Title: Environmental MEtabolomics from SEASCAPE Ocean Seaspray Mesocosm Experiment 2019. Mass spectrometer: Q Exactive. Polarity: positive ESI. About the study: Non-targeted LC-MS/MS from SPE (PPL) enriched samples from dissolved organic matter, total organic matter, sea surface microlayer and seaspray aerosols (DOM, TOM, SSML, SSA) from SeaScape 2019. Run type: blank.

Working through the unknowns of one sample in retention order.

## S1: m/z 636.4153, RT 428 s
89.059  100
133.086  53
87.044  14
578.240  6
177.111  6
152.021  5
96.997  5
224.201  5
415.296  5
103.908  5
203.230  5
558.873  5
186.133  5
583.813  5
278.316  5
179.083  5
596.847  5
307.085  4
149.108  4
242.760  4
Likely formula C28H58O14 ([M+NH4]+, ion C28H62NO14+). Likely class: Organooxygen compounds. A better scan would help confirm this. Estimated probability 0.87.
Structure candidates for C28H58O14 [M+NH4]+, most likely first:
- CCOCCOCCOCCOCCOCCOCCOCCOCCOCCOCCOCCOCCOCCO 16%
- OCCOCCOCCOCCOCCOCCOCCCCOCCOCCOCCOCCOCCOCCO (in silico) 11%
- not listed 73%
Fragment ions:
- 224.201: C14H26NO+
- 177.111: C8H17O4+
- 133.086: C6H13O3+
- 89.059: C4H9O2+
- 87.044: C4H7O2+

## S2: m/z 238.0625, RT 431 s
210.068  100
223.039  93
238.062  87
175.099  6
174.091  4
Likely formula C12H12ClNO2 ([M+H]+, ion C12H13ClNO2+). Estimated probability 0.73.
Fragment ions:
- 238.062: C12H13ClNO2+ precursor
- 223.039: C11H10ClNO2+•
- 210.068: C11H13ClNO+
- 174.091: C11H12NO+

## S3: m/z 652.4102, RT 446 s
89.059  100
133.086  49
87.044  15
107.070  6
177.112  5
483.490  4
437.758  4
Likely HO-PEG14-OH, OCCOCCOCCOCCOCCOCCOCCOCCOCCOCCOCCOCCOCCOCCO (C28H58O15, [M+NH4]+). Likely class: Organooxygen compounds. Estimated probability 0.85.
Structure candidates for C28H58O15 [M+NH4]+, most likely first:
- HO-PEG14-OH, OCCOCCOCCOCCOCCOCCOCCOCCOCCOCCOCCOCCOCCOCCO 85%
- not listed 15%
Fragment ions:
- 177.112: C8H17O4+ (piece *CCOCCOCCOCCO)
- 133.086: C6H13O3+ (piece *CCOCCOCCO)
- 107.070: C4H11O3+ (piece *OCCOCCO)
- 89.059: C4H9O2+ (piece *CCOCCO)
- 87.044: C4H7O2+
